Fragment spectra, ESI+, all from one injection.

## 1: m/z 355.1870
strong (>30%): 355.187 [C17H27N2O6+ precursor] 211.144 [C11H19N2O2+] 309.181 [C16H25N2O4+ (CH2O2 lost)] 319.165 [C17H23N2O4+ (2 H2O lost)] 212.128 [C11H18NO3+] 194.118 [C11H16NO2+]
medium (5-30%): 89.060 [C4H9O2+] 314.110 133.086 [C6H13O3+] 139.087 [C7H11N2O+] 308.901 86.097 [C5H12N+] 223.144 [C12H19N2O2+] 97.028 [C5H5O2+] 84.960 337.175 [C17H25N2O5+ (H2O lost)] 166.123 [C10H16NO+] 221.129 [C12H17N2O2+]
What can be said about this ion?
Ion C17H27N2O6+, likely [M+H]+ of C17H26N2O6; structure open. tR 2.2 min.
Ranked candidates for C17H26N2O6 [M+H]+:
- 27% CC(C)CC1C(=O)N2CCCC2C2(O)OC(C(=O)O)(C(C)C)C(=O)N12
- 73% none of these

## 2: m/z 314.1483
strong (>30%): 265.097 [C16H13N2O2+ (CH7NO lost)] 291.129 314.146 282.123 [C16H16N3O2+ (CH4O lost)] 237.102 [C15H13N2O+ (C2H7NO2 lost)]
medium (5-30%): 279.112 [C17H15N2O2+ (H2O + NH3 lost)] 160.035 273.119 189.062 84.960 296.139 [C17H18N3O2+ (H2O lost)] 193.134 [C11H17N2O+] 271.103 286.112
weak (<5%): 289.114
Which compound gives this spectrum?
Ion formula probably C17H20N3O3+. tR 2.2 min.

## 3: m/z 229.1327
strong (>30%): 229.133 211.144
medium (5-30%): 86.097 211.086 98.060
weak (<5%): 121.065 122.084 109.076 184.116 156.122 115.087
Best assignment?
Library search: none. Formula: undetermined. Fragments with one fitting formula: 109.076 C6H9N2+, 86.097 C5H12N+. Often a marker: 86.097 (leucine or isoleucine immonium); isomers are possible. tR 2.2 min.

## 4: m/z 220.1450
strong (>30%): 135.092 [C8H11N2+ (C4H7NO lost)] 220.145 [C12H18N3O+ precursor]
medium (5-30%): 202.085 178.086 98.060 [C5H8NO+] 130.065 [C9H8N+ (C3H10N2O lost)] 86.060 [C4H8NO+] 158.060
What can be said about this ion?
Ion formula probably C12H18N3O+. tR 2.3 min.

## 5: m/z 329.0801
strong (>30%): 301.085 [C20H13O3+ (CO lost)] 319.096 329.080 [C21H13O4+ precursor]
medium (5-30%): 283.125 283.075 [C20H11O2+ (CH2O2 lost)]
weak (<5%): 84.960 100.076 301.138
What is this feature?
Ion formula probably C21H13O4+. tR 2.3 min.

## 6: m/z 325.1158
strong (>30%): 325.116 [C16H18N2NaO4+ precursor] 130.065 [C9H8N+]
medium (5-30%): 264.101 [C15H15NNaO2+ (CH3NO2 lost)] 284.138 302.090
weak (<5%): 80.948 301.085 133.086 89.060 283.107 [C16H15N2O3+ (H3NaO lost)] 293.179 136.062 237.103 [C15H13N2O+ (CH5NaO3 lost)] 132.081 [C9H10N+] 320.100 245.128 [C14H17N2O2+ (C2HNaO2 lost)] 153.066 [C7H9N2O2+] 307.105 [C16H16N2NaO3+ (H2O lost)]
Annotation?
Ion C16H18N2NaO4+, likely [M+Na]+ of C16H18N2O4; structure open. This ion alone may not settle the call. tR 2.4 min.

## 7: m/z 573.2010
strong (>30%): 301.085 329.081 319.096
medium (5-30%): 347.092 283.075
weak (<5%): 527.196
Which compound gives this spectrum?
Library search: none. Candidate ion formulas, none certain: C35H29N2O6+, score 0.10. tR 2.5 min.

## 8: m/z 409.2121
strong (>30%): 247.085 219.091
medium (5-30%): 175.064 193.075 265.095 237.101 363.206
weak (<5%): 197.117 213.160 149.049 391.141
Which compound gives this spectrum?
Reads as metal adduct ion. tR 2.5 min.

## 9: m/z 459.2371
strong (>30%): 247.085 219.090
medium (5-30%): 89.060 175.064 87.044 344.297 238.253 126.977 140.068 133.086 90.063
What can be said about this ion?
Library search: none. Formula: undetermined. Fragments with one fitting formula: 89.060 C4H9O2+, 87.044 C4H7O2+. Often a marker: 89.060 (polyethylene glycol unit); isomers are possible. tR 2.6 min.

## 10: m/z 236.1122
strong (>30%): 159.065 [C7H11O4+ (C2H7NO2 lost)]
medium (5-30%): 121.065 [C8H9O+] 101.060 [C5H9O2+] 102.063
weak (<5%): 174.091 218.118 117.054
Best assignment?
Likely triacetin, CC(=O)OCC(COC(C)=O)OC(C)=O (C9H14O6, [M+NH4]+). tR 2.6 min.
Ranked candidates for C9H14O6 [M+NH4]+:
- 71% triacetin, CC(=O)OCC(COC(C)=O)OC(C)=O
- 6% 1,1-diacetyloxypropan-2-yl acetate, CC(=O)OC(C)C(OC(C)=O)OC(C)=O
- 23% none of these

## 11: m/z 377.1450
strong (>30%): 257.103 360.120 [C17H18N3O6+ (NH3 lost)]
medium (5-30%): 163.073 229.097 [C13H13N2O2+] 89.060 [C4H9O2+] 282.087 [C15H12N3O3+ (C2H9NO3 lost)] 133.086 [C6H13O3+] 300.098 [C15H14N3O4+ (C2H7NO2 lost)] 177.089 244.096 239.125 239.082 [C14H11N2O2+] 237.109 207.098 [C7H15N2O5+]
weak (<5%): 175.098 [C9H11N4+] 206.121 317.112 [C16H17N2O5+ (CH4N2O lost)]
Identity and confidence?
Likely Riboflavin, Cc1cc2nc3c(=O)[nH]c(=O)nc-3n(CC(O)C(O)C(O)CO)c2cc1C (C17H20N4O6, [M+H]+). Likely class: Pteridines and derivatives. tR 2.6 min.
Ranked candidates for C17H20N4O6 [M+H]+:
- 78% Riboflavin, Cc1cc2nc3c(=O)[nH]c(=O)nc-3n(CC(O)C(O)C(O)CO)c2cc1C
- 22% none of these

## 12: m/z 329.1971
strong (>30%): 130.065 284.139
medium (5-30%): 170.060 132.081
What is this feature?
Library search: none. Candidate ion formulas, none certain: C18H25N4O2+, score 0.83. If right, neutral C18H24N4O2, [M+H]+. Assuming C18H25N4O2+: main product ions: 284.139 C16H18N3O2+, 170.060 C11H8NO+, 132.081 C9H10N+, 130.065 C9H8N+. Mass differences fit C2H7N to 284.139. tR 2.6 min.

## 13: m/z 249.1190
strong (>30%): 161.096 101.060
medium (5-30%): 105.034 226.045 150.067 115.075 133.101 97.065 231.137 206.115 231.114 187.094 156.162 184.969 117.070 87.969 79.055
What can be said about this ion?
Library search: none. Formula: undetermined. tR 2.7 min.

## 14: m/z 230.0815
strong (>30%): 230.081 [C13H12NO3+ precursor] 202.086 [C12H12NO2+ (CO lost)]
medium (5-30%): 187.063 [C11H9NO2+•]
Best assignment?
Ion C13H12NO3+, likely [M+H]+ of C13H11NO3; structure open. tR 2.7 min.

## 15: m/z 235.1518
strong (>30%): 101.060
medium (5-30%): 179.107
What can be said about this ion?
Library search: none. Formula: undetermined. tR 2.7 min.

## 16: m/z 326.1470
strong (>30%): 326.146 [C16H21N3NaO3+ precursor]
medium (5-30%): 308.140 136.062 201.102 [C12H13N2O+] 183.092 [C12H11N2+]
weak (<5%): 87.044 [C4H7O2+] 117.055 [C5H9O3+] 167.081 [C8H11N2O2+] 222.225 183.898
Best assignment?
Ion C16H21N3NaO3+, likely [M+Na]+ of C16H21N3O3; structure open. This ion alone may not settle the call. tR 2.7 min.

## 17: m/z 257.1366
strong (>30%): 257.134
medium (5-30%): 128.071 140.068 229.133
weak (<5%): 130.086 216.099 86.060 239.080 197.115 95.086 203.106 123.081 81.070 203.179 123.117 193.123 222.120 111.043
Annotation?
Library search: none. Formula: undetermined. Mass differences fit 3 H2O to 203.106, C2H4O2 to 197.115. Fragments with one fitting formula: 123.117 C9H15+, 95.086 C7H11+, 86.060 C4H8NO+, 81.070 C6H9+. tR 2.7 min.

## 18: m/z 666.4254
strong (>30%): 103.075 [C5H11O2+ from *CCOCCOC] 89.060 [C4H9O2+] 133.086 [C6H13O3+] 147.102 [C7H15O3+ from *CCOCCOCCOC]
medium (5-30%): 177.112 [C8H17O4+] 87.044 [C4H7O2+] 117.091 [C6H13O2+] 666.424 [C29H64NO15+ precursor] 649.399 [C29H61O15+ (NH3 lost)]
weak (<5%): 175.097
Identity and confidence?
Likely COCCOCCOCCOCCOCCOCCOCCOCCOCCOCCOCCOCCOCCOCCO (C29H60O15, [M+NH4]+). Likely class: Organooxygen compounds. tR 2.7 min.
Ranked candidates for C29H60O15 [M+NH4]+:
- 72% COCCOCCOCCOCCOCCOCCOCCOCCOCCOCCOCCOCCOCCOCCO
- 28% none of these

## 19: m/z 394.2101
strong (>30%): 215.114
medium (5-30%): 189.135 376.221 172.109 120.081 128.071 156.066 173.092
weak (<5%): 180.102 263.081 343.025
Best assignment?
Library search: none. Formula: undetermined. Fragments with one fitting formula: 128.071 C6H10NO2+, 120.081 C8H10N+. tR 2.8 min.

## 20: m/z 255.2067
strong (>30%): 138.055 [C7H8NO2+] 255.207 [C14H27N2O2+ precursor] 137.133 [C10H17+] 196.170 [C12H22NO+ (C2H5NO lost)]
medium (5-30%): 213.196 [C12H25N2O+ (C2H2O lost)] 110.060 [C6H8NO+] 106.065 [C7H8N+] 199.123 237.196 [C14H25N2O+ (H2O lost)] 81.070 [C6H9+] 95.086 [C7H11+] 154.159 [C10H20N+]
weak (<5%): 213.923
Best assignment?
Ion formula probably C14H27N2O2+. tR 2.8 min.

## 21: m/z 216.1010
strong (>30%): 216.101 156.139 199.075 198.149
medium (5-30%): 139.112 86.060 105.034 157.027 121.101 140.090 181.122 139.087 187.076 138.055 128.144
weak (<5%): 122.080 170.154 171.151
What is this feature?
Ion formula probably C13H14NO2+. This scan alone may not settle the call. tR 2.8 min.

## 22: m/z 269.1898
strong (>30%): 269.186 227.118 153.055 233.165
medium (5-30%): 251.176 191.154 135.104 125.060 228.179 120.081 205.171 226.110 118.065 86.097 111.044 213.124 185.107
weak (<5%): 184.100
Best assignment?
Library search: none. Formula: undetermined. tR 3.0 min.

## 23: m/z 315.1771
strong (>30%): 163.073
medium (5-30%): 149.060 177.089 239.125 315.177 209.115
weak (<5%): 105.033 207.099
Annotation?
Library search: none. Formula: undetermined. tR 3.0 min.

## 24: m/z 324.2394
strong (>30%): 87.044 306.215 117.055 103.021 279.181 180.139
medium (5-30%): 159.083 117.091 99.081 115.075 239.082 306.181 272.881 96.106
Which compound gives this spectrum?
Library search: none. Formula: undetermined. Mass differences fit C2H7N to 279.181. Fragments with one fitting formula: 117.055 C5H9O3+, 99.081 C6H11O+, 87.044 C4H7O2+. tR 3.0 min.

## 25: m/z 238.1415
strong (>30%): 238.141 [C11H21NNaO3+ precursor]
medium (5-30%): 161.133 89.060 133.101 [C10H13+]
weak (<5%): 145.122 [C8H17O2+ (C3H4NNaO lost)] 119.085 [C9H11+] 177.127 221.175 197.129 105.070 [C8H9+] 81.070 [C6H9+] 220.134 131.107 [C7H15O2+] 115.896 87.044 [C4H7O2+] 192.137 [C10H19NNaO+ (CH2O2 lost)] 95.086 [C7H11+] 101.096 [C6H13O+]
What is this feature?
Ion C11H21NNaO3+, likely [M+Na]+ of C11H21NO3; structure open. This ion alone may not settle the call. tR 3.0 min.

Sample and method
Species: Amycolatopsis
MS platform: Q-Exactive
Preparation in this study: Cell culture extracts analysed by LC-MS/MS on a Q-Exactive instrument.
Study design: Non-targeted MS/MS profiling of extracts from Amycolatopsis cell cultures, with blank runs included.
Sample: material: cell culture extract; method: Q-Exactive LC-MS/MS
Data set: Amycolatopsis Extracts
MassIVE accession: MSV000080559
